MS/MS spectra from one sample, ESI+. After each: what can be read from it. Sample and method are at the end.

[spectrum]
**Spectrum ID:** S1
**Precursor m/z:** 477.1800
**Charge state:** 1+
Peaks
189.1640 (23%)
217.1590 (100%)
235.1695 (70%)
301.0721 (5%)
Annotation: Ion C21H33O10S+, likely [M+H]+ of C21H32O10S; structure open. Elutes at 386 s.
Fragment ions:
  189.1640 = C14H21+
  217.1590 = C15H21O+
  235.1695 = C15H23O2+

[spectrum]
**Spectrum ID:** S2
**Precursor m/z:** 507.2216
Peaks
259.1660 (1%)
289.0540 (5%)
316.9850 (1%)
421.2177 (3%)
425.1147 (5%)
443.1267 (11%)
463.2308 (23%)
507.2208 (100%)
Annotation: Ion C24H36NaO10+, likely [M+Na]+ of C24H36O10; structure open. Class: Prenol lipids. A better scan would help confirm this. Elutes at 386 s.
Fragment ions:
  289.0540 = C9H14NaO9+
  463.2308 = C23H36NaO8+ loss of CO2
  507.2208 = C24H36NaO10+ precursor

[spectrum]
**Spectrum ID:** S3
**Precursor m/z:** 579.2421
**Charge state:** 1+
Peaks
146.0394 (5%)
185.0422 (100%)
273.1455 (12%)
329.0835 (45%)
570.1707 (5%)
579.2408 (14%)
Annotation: Tentative composition C27H40NaO12+. Elutes at 378 s.
Fragment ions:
  185.0422 = C6H10NaO5+
  579.2408 = C27H40NaO12+ precursor

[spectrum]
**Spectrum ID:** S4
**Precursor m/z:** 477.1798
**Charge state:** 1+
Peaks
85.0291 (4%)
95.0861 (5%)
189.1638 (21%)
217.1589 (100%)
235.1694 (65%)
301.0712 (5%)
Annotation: Ion C21H33O10S+, likely [M+H]+ of C21H32O10S; structure open. Elutes at 378 s.
Fragment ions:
  85.0291 = C4H5O2+
  95.0861 = C7H11+
  189.1638 = C14H21+
  217.1589 = C15H21O+
  235.1694 = C15H23O2+

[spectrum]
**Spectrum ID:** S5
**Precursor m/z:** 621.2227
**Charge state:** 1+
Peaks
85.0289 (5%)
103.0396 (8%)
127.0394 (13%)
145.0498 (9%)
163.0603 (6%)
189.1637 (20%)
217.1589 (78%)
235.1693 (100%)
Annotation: Tentative composition C27H41O14S+. Elutes at 363 s.
Fragment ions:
  85.0289 = C4H5O2+
  103.0396 = C4H7O3+
  127.0394 = C6H7O3+
  145.0498 = C6H9O4+
  163.0603 = C6H11O5+
  189.1637 = C14H21+
  217.1589 = C15H21O+
  235.1693 = C15H23O2+

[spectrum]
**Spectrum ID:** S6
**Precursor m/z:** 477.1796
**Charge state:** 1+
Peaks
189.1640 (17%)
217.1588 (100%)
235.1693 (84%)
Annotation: Ion C21H33O10S+, likely [M+H]+ of C21H32O10S; structure open. Elutes at 372 s.
Fragment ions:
  189.1640 = C14H21+
  217.1588 = C15H21O+
  235.1693 = C15H23O2+

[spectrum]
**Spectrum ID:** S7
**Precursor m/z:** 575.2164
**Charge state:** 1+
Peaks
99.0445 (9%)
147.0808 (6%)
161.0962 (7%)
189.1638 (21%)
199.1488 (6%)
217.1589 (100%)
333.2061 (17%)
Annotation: Tentative formulas, best first: C26H39O12S+ (100% of fragment height). The first would be C26H38O12S as [M+H]+. If C26H39O12S+: main product ions: 333.2061 C20H29O4+, 217.1589 C15H21O+, 199.1488 C15H19+, 189.1638 C14H21+, 161.0962 C11H13O+, 147.0808 C10H11O+, 99.0445 C5H7O2+. Elutes at 385 s.

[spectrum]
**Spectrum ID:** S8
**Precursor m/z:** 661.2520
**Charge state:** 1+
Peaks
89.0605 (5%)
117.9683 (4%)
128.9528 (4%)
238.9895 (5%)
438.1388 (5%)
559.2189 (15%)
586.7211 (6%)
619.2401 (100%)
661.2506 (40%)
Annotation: Precursor loses C2H2O to 619.2401. Tentative formulas, best first: C33H41O14+ (76% of fragment height). Elutes at 382 s.

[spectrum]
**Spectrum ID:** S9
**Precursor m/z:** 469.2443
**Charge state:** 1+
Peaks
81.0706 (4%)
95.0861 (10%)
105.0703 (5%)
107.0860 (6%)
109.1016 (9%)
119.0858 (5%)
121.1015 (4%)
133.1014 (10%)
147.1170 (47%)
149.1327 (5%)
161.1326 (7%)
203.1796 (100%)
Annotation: Tentative composition C24H37O9+. Elutes at 385 s.
Fragment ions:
  81.0706 = C6H9+
  95.0861 = C7H11+
  105.0703 = C8H9+
  107.0860 = C8H11+
  109.1016 = C8H13+
  119.0858 = C9H11+
  121.1015 = C9H13+
  133.1014 = C10H13+
  147.1170 = C11H15+
  149.1327 = C11H17+
  161.1326 = C12H17+
  203.1796 = C15H23+

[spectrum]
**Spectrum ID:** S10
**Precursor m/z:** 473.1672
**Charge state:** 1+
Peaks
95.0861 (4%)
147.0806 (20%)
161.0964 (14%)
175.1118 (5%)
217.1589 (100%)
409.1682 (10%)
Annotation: Tentative formulas, best first: C25H30ClN2O3S+ (100% of fragment height). Elutes at 367 s.

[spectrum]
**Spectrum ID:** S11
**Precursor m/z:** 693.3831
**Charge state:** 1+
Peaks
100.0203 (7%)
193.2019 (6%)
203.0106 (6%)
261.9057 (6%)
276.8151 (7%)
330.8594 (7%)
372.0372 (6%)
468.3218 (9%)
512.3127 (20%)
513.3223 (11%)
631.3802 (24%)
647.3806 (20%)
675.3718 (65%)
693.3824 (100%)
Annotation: Ion C35H58NaO12+, likely [M+Na]+ of C35H58O12; structure open. Elutes at 364 s.
Fragment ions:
  468.3218 = C28H45NaO4+•
  512.3127 = C29H45NaO6+•
  675.3718 = C35H56NaO11+ loss of H2O
  693.3824 = C35H58NaO12+ precursor

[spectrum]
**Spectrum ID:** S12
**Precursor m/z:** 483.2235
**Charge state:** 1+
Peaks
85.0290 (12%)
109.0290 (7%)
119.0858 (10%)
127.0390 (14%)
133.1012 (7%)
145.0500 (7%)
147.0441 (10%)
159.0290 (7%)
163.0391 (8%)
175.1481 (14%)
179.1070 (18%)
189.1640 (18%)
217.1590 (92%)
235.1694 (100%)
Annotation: Ion C24H35O10+, likely [M+H]+ of C24H34O10; structure open. Elutes at 365 s.
Fragment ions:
  85.0290 = C4H5O2+
  109.0290 = C6H5O2+
  119.0858 = C9H11+
  127.0390 = C6H7O3+
  133.1012 = C10H13+
  145.0500 = C6H9O4+
  147.0441 = C9H7O2+
  159.0290 = C6H7O5+
  163.0391 = C9H7O3+
  175.1481 = C13H19+
  179.1070 = C11H15O2+
  189.1640 = C14H21+
  217.1590 = C15H21O+
  235.1694 = C15H23O2+

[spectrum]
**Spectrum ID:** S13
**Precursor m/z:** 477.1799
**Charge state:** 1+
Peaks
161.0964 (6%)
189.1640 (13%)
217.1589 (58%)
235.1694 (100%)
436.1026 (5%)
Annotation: Ion C21H33O10S+, likely [M+H]+ of C21H32O10S; structure open. Elutes at 367 s.
Fragment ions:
  161.0964 = C11H13O+
  189.1640 = C14H21+
  217.1589 = C15H21O+
  235.1694 = C15H23O2+

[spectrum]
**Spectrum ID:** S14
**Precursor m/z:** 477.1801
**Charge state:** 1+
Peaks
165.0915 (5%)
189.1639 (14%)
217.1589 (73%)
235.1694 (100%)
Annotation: Tentative composition C21H33O10S+. Elutes at 382 s.
Fragment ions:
  165.0915 = C10H13O2+
  189.1639 = C14H21+
  217.1589 = C15H21O+
  235.1694 = C15H23O2+

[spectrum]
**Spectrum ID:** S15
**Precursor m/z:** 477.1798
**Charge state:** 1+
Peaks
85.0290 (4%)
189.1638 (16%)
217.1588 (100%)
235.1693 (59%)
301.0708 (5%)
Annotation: Ion C21H33O10S+, likely [M+H]+ of C21H32O10S; structure open. Elutes at 376 s.
Fragment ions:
  85.0290 = C4H5O2+
  189.1638 = C14H21+
  217.1588 = C15H21O+
  235.1693 = C15H23O2+

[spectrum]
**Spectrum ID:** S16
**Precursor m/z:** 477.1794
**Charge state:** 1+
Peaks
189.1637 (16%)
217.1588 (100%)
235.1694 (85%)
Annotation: Ion C21H33O10S+, likely [M+H]+ of C21H32O10S; structure open. Elutes at 385 s.
Fragment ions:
  189.1637 = C14H21+
  217.1588 = C15H21O+
  235.1694 = C15H23O2+

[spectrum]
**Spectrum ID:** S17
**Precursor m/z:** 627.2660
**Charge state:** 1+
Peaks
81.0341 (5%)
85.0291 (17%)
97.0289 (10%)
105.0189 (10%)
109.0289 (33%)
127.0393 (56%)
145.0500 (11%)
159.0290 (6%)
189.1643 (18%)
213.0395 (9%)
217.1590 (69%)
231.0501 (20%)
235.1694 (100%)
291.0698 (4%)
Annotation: Ion C30H43O14+, likely [M+H]+ of C30H42O14; structure open. Elutes at 367 s.
Fragment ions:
  81.0341 = C5H5O+
  85.0291 = C4H5O2+
  97.0289 = C5H5O2+
  105.0189 = C3H5O4+
  109.0289 = C6H5O2+
  127.0393 = C6H7O3+
  145.0500 = C6H9O4+
  159.0290 = C6H7O5+
  189.1643 = C14H21+
  213.0395 = C9H9O6+
  217.1590 = C15H21O+
  231.0501 = C9H11O7+
  235.1694 = C15H23O2+

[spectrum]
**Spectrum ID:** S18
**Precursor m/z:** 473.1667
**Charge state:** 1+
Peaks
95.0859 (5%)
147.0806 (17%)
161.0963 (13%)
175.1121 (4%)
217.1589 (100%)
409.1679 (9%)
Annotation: Tentative formulas, best first: C25H30ClN2O3S+ (100% of fragment height). Elutes at 368 s.

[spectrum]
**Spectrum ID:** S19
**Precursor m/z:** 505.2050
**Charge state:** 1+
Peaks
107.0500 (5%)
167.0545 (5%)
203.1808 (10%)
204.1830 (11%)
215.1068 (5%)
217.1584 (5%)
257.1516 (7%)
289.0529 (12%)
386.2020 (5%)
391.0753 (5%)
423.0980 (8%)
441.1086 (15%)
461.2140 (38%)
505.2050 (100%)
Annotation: Tentative composition C24H34NaO10+. Elutes at 369 s.
Fragment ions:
  107.0500 = C7H7O+
  167.0545 = C5H11O6+
  203.1808 = C15H23+
  215.1068 = C14H15O2+
  217.1584 = C15H21O+
  257.1516 = C15H22NaO2+
  289.0529 = C9H14NaO9+
  461.2140 = C23H34NaO8+ loss of CO2
  505.2050 = C24H34NaO10+ precursor

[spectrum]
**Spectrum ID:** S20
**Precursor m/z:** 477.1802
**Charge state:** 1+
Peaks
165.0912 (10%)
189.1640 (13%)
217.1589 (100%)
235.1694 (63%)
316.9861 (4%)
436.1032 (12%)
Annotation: Ion C21H33O10S+, likely [M+H]+ of C21H32O10S; structure open. Elutes at 365 s.
Fragment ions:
  165.0912 = C10H13O2+
  189.1640 = C14H21+
  217.1589 = C15H21O+
  235.1694 = C15H23O2+

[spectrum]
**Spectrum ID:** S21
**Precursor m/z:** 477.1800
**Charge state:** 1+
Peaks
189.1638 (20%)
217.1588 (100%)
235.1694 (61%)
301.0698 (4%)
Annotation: Ion C21H33O10S+, likely [M+H]+ of C21H32O10S; structure open. Elutes at 378 s.
Fragment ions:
  189.1638 = C14H21+
  217.1588 = C15H21O+
  235.1694 = C15H23O2+

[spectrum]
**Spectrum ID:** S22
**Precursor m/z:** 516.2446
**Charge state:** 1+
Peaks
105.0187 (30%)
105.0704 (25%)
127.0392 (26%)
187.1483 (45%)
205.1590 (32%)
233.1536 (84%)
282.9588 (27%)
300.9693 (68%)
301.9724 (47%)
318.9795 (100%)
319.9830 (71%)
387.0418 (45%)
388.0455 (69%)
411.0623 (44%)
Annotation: Tentative composition C24H38NO11+. A better scan would help confirm this. Some main peaks are unassigned, so the spectrum may be mixed. Elutes at 372 s.

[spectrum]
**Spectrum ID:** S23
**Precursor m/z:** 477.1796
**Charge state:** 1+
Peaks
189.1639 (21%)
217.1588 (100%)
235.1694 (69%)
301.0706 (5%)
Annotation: Ion C21H33O10S+, likely [M+H]+ of C21H32O10S; structure open. Elutes at 373 s.
Fragment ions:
  189.1639 = C14H21+
  217.1588 = C15H21O+
  235.1694 = C15H23O2+

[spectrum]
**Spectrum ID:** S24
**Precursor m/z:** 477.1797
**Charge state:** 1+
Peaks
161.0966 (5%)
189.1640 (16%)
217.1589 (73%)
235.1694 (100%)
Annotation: Tentative composition C21H33O10S+. Elutes at 368 s.
Fragment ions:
  161.0966 = C11H13O+
  189.1640 = C14H21+
  217.1589 = C15H21O+
  235.1694 = C15H23O2+

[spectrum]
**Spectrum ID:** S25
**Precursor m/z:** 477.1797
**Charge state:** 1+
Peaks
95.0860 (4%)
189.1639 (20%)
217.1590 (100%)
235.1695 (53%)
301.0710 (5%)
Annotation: Ion C21H33O10S+, likely [M+H]+ of C21H32O10S; structure open. Elutes at 380 s.
Fragment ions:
  95.0860 = C7H11+
  189.1639 = C14H21+
  217.1590 = C15H21O+
  235.1695 = C15H23O2+

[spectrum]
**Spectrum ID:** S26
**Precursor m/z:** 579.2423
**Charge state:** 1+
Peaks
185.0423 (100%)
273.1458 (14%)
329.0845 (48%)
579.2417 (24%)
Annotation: Tentative composition C27H40NaO12+. Elutes at 376 s.
Fragment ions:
  185.0423 = C6H10NaO5+
  273.1458 = C15H22NaO3+
  329.0845 = C12H18NaO9+
  579.2417 = C27H40NaO12+ precursor

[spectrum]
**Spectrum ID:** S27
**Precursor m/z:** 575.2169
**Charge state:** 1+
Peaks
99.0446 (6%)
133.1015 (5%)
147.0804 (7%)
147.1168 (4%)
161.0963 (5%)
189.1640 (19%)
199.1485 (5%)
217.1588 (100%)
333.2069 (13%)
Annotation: By mass alone: 99.0446 C5H7O2+. Tentative formulas, best first: C26H39O12S+ (94% of fragment height); C22H39O17+ (94% of fragment height). Elutes at 383 s.

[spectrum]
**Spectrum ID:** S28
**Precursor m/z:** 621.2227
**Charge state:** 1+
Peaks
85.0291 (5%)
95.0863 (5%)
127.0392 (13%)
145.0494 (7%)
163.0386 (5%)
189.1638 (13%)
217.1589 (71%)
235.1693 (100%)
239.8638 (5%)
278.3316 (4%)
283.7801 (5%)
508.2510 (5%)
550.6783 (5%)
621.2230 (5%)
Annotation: Tentative composition C27H41O14S+. Elutes at 364 s.
Fragment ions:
  85.0291 = C4H5O2+
  95.0863 = C7H11+
  127.0392 = C6H7O3+
  145.0494 = C6H9O4+
  163.0386 = C9H7O3+
  189.1638 = C14H21+
  217.1589 = C15H21O+
  235.1693 = C15H23O2+
  621.2230 = C27H41O14S+ precursor

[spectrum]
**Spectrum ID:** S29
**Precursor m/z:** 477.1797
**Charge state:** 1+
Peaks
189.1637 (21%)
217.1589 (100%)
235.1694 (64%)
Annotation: Ion C21H33O10S+, likely [M+H]+ of C21H32O10S; structure open. Elutes at 375 s.
Fragment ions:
  189.1637 = C14H21+
  217.1589 = C15H21O+
  235.1694 = C15H23O2+

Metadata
Organism or sample type: Petasites hybridus
Instrument: Orbitrap Fusion
Material: leaf
Setting: botanical garden, adult live plants
Title: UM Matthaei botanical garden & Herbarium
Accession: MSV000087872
